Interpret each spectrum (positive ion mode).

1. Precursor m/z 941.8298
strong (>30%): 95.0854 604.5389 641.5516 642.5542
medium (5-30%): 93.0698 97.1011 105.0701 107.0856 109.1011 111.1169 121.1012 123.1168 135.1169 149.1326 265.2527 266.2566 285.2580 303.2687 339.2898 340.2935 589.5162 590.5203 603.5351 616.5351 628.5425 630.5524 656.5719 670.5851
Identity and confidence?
Small ions: 149.1326 C11H17+, 135.1169 C10H15+, 123.1168 C9H15+, 121.1012 C9H13+, 111.1169 C8H15+, 109.1011 C8H13+, 107.0856 C8H11+, 105.0701 C8H9+, 97.1011 C7H13+, 95.0854 C7H11+, 93.0698 C7H9+. Formula: undetermined. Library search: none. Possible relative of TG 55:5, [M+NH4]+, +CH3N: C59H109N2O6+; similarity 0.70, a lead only. Eluted at 27.9 min.

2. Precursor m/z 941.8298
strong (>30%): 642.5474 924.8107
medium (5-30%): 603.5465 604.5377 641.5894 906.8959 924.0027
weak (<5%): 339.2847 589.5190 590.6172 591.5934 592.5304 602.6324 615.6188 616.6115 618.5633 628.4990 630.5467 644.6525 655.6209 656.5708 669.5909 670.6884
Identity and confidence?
Tentative composition C59H109N2O6+. This ion alone may not settle the call. Eluted at 27.9 min.

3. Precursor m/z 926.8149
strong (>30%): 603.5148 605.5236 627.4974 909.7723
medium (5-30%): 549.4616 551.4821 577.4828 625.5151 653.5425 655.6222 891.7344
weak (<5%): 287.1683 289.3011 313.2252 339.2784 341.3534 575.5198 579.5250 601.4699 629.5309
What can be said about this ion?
Tentative composition C59H108NO6+. Eluted at 27.9 min.

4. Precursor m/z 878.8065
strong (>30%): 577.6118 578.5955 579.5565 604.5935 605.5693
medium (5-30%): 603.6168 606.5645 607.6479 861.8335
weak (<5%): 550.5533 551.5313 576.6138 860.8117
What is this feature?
Tentative composition C55H106NO6+. What was isolated is the M+2 isotope of that ion. Eluted at 27.9 min.

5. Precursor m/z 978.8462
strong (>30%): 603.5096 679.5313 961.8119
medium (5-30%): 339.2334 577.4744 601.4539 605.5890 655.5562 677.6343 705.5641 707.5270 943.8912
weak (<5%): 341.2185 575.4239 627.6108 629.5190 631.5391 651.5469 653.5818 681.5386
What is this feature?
Tentative composition C63H112NO6+. This scan alone may not settle the call. Eluted at 27.9 min.

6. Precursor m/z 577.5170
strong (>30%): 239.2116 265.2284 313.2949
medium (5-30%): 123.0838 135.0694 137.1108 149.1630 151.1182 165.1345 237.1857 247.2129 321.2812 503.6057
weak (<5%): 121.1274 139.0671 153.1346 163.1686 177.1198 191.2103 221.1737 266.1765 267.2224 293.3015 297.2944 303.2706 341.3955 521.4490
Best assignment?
Composition C37H69O4+; not identified further. This scan alone may not settle the call. Eluted at 28.0 min.

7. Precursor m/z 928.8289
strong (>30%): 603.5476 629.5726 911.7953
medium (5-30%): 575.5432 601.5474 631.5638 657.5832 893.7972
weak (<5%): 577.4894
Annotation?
Composition C59H110NO6+; not identified further. This scan alone may not settle the call. Eluted at 28.0 min.

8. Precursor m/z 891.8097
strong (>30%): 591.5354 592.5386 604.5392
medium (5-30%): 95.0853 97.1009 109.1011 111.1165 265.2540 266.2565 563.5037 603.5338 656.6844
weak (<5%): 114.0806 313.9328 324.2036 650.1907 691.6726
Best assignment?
Small ions: 111.1165 C8H15+, 109.1011 C8H13+, 97.1009 C7H13+, 95.0853 C7H11+. Formula: undetermined. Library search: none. Eluted at 28.0 min.

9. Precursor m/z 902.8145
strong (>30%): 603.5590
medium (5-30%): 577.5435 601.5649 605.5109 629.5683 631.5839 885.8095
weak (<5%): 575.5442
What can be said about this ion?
Tentative composition C57H108NO6+. (p = 0.62). Eluted at 28.0 min.
Peaks:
m/z 603.5590 C39H73NO3+•

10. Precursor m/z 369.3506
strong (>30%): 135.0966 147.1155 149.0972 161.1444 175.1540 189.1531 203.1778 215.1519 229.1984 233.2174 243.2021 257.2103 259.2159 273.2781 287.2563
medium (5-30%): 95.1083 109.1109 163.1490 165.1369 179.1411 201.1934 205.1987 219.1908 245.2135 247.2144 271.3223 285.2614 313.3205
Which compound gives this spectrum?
Composition C27H45+; not identified further. This scan alone may not settle the call. Some main peaks are unassigned, so the spectrum may be mixed. Eluted at 28.0 min.

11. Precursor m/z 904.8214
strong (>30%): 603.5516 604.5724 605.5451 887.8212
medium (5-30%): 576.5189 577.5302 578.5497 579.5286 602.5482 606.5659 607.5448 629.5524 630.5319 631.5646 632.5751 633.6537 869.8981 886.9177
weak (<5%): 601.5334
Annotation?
Tentative composition C57H108NO6+. What was isolated is the M+2 isotope of that ion. Eluted at 28.1 min.

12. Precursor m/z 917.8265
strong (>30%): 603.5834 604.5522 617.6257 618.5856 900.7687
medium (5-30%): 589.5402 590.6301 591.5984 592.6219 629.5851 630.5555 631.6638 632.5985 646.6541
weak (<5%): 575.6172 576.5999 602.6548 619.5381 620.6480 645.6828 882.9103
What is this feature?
Tentative composition C57H109N2O6+. This ion alone may not settle the call. Eluted at 28.1 min.

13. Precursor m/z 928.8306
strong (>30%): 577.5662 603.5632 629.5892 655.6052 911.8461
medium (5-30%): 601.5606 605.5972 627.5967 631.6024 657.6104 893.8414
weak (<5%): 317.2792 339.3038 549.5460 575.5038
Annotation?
Tentative composition C59H110NO6+. Eluted at 28.1 min.

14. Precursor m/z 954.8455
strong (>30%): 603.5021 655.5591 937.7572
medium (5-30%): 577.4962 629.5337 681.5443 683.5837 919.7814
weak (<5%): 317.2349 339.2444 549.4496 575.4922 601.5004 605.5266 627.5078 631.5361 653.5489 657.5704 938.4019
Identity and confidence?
Composition C61H112NO6+; not identified further. Some main peaks are unassigned, so the spectrum may be mixed. Eluted at 28.1 min.

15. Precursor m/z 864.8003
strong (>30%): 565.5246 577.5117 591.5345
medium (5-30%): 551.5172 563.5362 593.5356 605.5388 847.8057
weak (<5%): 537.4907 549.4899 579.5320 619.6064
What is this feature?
Composition C54H106NO6+; not identified further. This scan alone may not settle the call. Eluted at 28.1 min.

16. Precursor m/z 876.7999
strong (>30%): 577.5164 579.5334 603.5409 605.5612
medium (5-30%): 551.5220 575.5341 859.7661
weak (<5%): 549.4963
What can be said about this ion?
Composition C55H106NO6+; not identified further. Eluted at 28.2 min.

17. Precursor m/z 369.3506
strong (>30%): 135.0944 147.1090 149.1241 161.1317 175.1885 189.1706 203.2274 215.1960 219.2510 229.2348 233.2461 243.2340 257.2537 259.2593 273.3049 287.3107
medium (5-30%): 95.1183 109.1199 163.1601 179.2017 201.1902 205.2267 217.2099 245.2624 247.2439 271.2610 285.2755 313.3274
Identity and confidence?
Composition C27H45+; not identified further. This scan alone may not settle the call. Some main peaks are unassigned, so the spectrum may be mixed. Eluted at 28.2 min.

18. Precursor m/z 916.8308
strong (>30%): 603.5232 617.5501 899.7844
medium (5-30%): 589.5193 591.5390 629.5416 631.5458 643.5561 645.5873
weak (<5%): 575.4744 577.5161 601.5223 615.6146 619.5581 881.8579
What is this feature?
Composition C58H110NO6+; not identified further. Class: Glycerolipids. This scan alone may not settle the call. (p = 0.98). Eluted at 28.2 min.
Peaks:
m/z 617.5501 C40H73O4+
m/z 603.5232 C38H69NO4+•
m/z 589.5193 C38H69O4+

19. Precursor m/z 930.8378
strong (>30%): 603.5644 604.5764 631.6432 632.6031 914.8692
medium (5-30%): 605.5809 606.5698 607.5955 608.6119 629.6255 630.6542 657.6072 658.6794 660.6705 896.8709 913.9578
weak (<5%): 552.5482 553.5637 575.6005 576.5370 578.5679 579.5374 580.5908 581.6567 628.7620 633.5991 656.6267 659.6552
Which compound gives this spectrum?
Tentative composition C59H110NO6+. What was isolated is the M+2 isotope of that ion. Eluted at 28.2 min.

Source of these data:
Source: Homo sapiens
Mass spectrometer: LTQ Orbitrap Velos
Study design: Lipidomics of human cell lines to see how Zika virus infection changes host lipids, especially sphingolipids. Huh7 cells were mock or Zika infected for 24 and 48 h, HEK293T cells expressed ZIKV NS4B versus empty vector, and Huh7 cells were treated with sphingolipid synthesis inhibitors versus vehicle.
Treatment: mock infection
Material: cultured cells (lipid extract)
Strain: Huh7 cell line
Time: 48 h post infection
Method: positive ion mode lipidomics, LC-MS/MS
Project: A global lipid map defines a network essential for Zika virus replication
